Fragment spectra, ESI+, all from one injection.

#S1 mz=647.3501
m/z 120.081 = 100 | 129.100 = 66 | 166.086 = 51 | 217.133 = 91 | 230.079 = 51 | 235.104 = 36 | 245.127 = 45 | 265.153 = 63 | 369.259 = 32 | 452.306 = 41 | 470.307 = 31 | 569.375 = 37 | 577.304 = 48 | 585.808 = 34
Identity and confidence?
No annotation. Retention 6.1 min.

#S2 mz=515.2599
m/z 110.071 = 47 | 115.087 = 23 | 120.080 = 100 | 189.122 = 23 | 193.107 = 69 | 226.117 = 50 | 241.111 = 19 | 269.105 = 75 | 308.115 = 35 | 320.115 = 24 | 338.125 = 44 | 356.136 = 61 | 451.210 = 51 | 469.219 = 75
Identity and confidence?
Losses from the precursor: C2H6O to 469.219. Fragments with one fitting formula: 115.087 C5H11N2O+. Retention 5.4 min.

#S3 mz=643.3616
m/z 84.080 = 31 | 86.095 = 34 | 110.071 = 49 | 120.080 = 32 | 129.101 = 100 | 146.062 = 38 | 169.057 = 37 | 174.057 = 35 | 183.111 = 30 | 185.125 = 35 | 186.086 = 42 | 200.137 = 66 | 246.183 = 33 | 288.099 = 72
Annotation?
Fragments with one fitting formula: 110.071 C5H8N3+, 84.080 C5H10N+. Possible markers: 110.071 (histidine immonium), 84.080 (lysine or pipecolate immonium). Retention 5.5 min.

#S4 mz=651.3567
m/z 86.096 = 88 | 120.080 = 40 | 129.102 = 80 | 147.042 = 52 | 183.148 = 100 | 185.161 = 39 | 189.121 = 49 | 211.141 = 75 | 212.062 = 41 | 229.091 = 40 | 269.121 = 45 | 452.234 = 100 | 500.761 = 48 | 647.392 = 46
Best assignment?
Fragments with one fitting formula: 86.096 C5H12N+. Possible markers: 86.096 (leucine or isoleucine immonium). Retention 5.4 min.

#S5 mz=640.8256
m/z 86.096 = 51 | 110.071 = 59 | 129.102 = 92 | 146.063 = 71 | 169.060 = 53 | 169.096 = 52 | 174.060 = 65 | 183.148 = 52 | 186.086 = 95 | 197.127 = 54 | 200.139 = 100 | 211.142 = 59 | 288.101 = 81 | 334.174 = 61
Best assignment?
Fragments with one fitting formula: 86.096 C5H12N+. Possible markers: 86.096 (leucine or isoleucine immonium). Retention 5.5 min.

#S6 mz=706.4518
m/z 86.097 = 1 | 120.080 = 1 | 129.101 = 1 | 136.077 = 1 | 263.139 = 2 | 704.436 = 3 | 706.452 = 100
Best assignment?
Ion formula probably C39H64NO10+. A better scan would help confirm this. Retention 5.8 min.

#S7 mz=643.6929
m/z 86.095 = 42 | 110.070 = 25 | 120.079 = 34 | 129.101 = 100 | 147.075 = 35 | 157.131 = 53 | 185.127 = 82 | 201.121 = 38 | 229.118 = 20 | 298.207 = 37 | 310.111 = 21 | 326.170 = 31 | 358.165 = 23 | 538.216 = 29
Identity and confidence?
Fragments with one fitting formula: 86.095 C5H12N+. Possible markers: 86.095 (leucine or isoleucine immonium). Retention 5.4 min.

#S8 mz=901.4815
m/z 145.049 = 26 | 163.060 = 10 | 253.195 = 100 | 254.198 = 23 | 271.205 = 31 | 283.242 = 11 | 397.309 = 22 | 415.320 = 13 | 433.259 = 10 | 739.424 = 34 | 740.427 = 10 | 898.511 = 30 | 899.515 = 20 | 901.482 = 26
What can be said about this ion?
[M+H-H2O]+ of C45H74O19; a weak lead is CC(CCC1(O)OC2CC3C4CC=C5CC(OC6OC(CO)C(OC7OC(CO)C(O)C(O)C7O)C(O)C6O)CCC5(C)C4CCC3(C)C2C1C)COC1OC(CO)C(O)C(O)C1O or something close to it. Likely class: Steroids and steroid derivatives. Retention 5.7 min.
Assigned peaks: 901.482: C45H73O18+ precursor; 739.424: C39H63O13+; 433.259: C25H37O6+; 415.320: C27H43O3+; 397.309: C27H41O2+; 283.242: C21H31+; 271.205: C19H27O+; 253.195: C19H25+; 163.060: C6H11O5+; 145.049: C6H9O4+
Structure candidates for C45H74O19 [M+H-H2O]+, most likely first: CC(CCC1(O)OC2CC3C4CC=C5CC(OC6OC(CO)C(O)C(O)C6OC6OC(CO)C(O)C(O)C6O)CCC5(C)C4CCC3(C)C2C1C)COC1OC(CO)C(O)C(O)C1O, p=0.04; Melongoside O, CC(CCC1(O)OC2CC3C4CC=C5CC(OC6OC(CO)C(O)C(OC7OC(CO)C(O)C(O)C7O)C6O)CCC5(C)C4CCC3(C)C2C1C)COC1OC(CO)C(O)C(O)C1O, p=0.04; CC(CCC1(O)OC2CC3C4CC=C5CC(OC6OC(CO)C(OC7OC(CO)C(O)C(O)C7O)C(O)C6O)CCC5(C)C4CCC3(C)C2C1C)COC1OC(CO)C(O)C(O)C1O, p=0.04; other, p=0.88

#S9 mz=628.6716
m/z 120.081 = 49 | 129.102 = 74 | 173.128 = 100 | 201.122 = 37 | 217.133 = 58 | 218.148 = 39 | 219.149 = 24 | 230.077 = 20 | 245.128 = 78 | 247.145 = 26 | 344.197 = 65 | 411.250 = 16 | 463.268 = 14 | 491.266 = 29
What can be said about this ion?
No confident match or formula. Retention 6.0 min.

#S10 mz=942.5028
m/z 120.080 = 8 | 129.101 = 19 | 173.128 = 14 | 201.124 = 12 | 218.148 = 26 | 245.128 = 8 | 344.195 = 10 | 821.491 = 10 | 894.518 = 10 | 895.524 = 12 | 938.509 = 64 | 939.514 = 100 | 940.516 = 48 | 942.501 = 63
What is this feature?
Ion formula probably C47H76NO18+. This ion alone may not settle the call. Much of the strong signal is not assigned to this ion. Retention 6.0 min.

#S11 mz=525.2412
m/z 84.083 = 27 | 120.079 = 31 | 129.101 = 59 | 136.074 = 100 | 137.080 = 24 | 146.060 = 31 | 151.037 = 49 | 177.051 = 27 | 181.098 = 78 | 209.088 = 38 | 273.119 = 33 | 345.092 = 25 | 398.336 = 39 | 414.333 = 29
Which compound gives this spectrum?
Ranked ion formulas (unconfirmed): C23H38N2NaO10+ 0.11. Retention 5.5 min.

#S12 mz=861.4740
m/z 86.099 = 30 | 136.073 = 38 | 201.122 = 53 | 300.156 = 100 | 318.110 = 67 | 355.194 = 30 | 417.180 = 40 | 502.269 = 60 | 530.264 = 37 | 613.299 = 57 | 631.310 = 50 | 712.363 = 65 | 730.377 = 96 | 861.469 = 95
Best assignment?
Likely formula C38H68N8O12S ([M+H]+, ion C38H69N8O12S+). Retention 5.6 min.
Assigned peaks: 861.469: C38H69N8O12S+ precursor; 730.377: C32H56N7O10S+

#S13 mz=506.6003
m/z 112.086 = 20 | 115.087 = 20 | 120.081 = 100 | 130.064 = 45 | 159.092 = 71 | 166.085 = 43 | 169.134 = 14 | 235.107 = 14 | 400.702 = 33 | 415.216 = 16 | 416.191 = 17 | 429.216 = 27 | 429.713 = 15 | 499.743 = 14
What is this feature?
Fragments with one fitting formula: 159.092 C10H11N2+, 130.064 C9H8N+, 115.087 C5H11N2O+. Possible markers: 159.092 (tryptophan immonium), 130.064 (indole methylene). Retention 5.7 min.

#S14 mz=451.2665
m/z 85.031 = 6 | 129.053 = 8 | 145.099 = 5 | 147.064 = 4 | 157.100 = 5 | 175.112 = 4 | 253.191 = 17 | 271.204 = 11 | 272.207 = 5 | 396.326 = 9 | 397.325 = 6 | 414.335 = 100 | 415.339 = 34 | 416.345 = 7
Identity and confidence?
Ion formula probably C21H35N6O5+. The call may need more than this one scan. Much of the strong signal is not assigned to this ion. Retention 5.7 min.

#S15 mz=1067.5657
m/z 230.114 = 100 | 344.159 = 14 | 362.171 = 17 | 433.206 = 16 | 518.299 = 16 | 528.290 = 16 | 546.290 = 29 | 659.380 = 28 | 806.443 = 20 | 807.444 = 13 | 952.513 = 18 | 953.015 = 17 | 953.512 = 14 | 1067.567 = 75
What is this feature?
Likely formula C51H86O23 ([M+H]+, ion C51H87O23+). A better scan would help confirm this. Retention 5.7 min.
Assigned peaks: 1067.567: C51H87O23+ precursor; 433.206: C20H33O10+; 362.171: C20H26O6+•

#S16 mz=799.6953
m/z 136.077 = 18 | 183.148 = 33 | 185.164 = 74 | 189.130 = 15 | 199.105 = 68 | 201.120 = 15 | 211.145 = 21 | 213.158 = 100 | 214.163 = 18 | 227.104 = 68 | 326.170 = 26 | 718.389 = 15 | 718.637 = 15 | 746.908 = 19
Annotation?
Unassigned. Retention 6.1 min.

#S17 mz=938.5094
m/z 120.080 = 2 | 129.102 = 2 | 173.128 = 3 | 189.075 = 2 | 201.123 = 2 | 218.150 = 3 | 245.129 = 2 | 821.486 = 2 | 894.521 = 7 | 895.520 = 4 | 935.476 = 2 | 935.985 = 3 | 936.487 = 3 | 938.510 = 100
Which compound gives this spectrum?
Ion formula probably C48H76NO17+. Retention 6.0 min.

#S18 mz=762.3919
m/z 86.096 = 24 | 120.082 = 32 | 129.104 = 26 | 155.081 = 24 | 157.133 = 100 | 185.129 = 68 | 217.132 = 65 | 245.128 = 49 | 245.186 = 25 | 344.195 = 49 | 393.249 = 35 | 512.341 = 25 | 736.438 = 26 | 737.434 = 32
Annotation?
Fragments with one fitting formula: 86.096 C5H12N+. Possible markers: 86.096 (leucine or isoleucine immonium). Retention 6.1 min.

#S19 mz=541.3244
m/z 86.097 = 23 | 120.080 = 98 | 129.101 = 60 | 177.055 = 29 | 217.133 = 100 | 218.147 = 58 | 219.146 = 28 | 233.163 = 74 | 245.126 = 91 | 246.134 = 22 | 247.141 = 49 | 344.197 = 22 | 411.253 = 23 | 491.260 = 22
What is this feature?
Fragments with one fitting formula: 86.097 C5H12N+. Possible markers: 86.097 (leucine or isoleucine immonium). Retention 6.1 min.

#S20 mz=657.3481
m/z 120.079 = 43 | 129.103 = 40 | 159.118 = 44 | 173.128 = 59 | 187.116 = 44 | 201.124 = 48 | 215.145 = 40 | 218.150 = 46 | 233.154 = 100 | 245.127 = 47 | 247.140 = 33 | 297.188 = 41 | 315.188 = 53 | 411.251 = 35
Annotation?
Fragments with one fitting formula: 159.118 C12H15+. Retention 6.1 min.

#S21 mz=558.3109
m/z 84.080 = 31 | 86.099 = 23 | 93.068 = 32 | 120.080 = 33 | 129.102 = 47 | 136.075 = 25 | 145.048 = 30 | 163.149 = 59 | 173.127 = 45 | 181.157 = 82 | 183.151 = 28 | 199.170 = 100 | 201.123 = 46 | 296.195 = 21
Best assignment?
Ion formula C24H48NO13+; adduct and structure open. A better scan would help confirm this. Retention 5.6 min.

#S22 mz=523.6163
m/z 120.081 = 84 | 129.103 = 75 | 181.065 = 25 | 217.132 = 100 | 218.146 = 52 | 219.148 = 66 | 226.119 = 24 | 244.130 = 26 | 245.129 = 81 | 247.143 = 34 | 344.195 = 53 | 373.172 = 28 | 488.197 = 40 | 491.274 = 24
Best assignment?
Not annotated. Retention 6.0 min.

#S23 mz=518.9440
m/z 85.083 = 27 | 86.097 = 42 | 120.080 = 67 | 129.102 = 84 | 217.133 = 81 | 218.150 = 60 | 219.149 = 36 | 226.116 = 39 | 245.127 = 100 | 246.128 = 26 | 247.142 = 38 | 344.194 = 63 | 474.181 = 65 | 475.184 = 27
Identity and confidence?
Fragments with one fitting formula: 86.097 C5H12N+. Possible markers: 86.097 (leucine or isoleucine immonium). Retention 6.0 min.

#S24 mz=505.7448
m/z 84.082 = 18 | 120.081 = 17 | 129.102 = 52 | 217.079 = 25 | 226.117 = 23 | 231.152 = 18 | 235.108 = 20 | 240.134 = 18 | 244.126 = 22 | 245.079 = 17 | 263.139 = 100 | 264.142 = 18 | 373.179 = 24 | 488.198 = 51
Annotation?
Unassigned. Retention 5.6 min.

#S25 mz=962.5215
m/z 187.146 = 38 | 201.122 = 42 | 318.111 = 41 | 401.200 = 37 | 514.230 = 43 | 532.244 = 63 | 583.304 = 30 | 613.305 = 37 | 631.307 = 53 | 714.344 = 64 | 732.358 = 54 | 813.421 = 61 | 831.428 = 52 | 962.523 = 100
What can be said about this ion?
Likely formula C42H75N9O14S ([M+H]+, ion C42H76N9O14S+). Retention 5.7 min.

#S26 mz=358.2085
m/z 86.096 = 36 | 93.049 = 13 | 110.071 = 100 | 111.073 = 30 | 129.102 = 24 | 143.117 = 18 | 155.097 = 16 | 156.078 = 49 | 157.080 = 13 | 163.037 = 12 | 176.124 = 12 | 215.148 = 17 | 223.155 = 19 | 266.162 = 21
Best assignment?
Fragments with one fitting formula: 86.096 C5H12N+. Possible markers: 86.096 (leucine or isoleucine immonium). Retention 5.5 min.

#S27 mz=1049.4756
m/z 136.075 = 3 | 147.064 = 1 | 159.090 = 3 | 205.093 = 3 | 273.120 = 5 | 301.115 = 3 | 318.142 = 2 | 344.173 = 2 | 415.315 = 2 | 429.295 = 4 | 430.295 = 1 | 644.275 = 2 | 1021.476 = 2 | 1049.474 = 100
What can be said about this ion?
Losses from the precursor: CO to 1021.476. Retention 5.5 min.

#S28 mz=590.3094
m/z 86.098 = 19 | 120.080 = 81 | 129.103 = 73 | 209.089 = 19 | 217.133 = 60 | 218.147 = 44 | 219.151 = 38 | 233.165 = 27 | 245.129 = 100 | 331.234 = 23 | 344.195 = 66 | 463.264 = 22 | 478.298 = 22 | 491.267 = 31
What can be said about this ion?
Fragments with one fitting formula: 86.098 C5H12N+. Possible markers: 86.098 (leucine or isoleucine immonium). Retention 6.0 min.

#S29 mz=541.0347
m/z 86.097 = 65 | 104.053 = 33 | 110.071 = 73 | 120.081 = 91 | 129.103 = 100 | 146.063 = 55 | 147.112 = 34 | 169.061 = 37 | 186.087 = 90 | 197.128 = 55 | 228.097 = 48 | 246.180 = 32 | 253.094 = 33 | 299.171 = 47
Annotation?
Fragments with one fitting formula: 147.112 C6H15N2O2+, 86.097 C5H12N+. Possible markers: 86.097 (leucine or isoleucine immonium). Retention 5.7 min.

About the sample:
Source: Solanum tuberosum
Mass spectrometer: maXis Impact
Method: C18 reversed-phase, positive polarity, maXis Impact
Material: potato tuber
Flesh color: Purple
Strain: Purple Majesty
Treatment: Baked
Study: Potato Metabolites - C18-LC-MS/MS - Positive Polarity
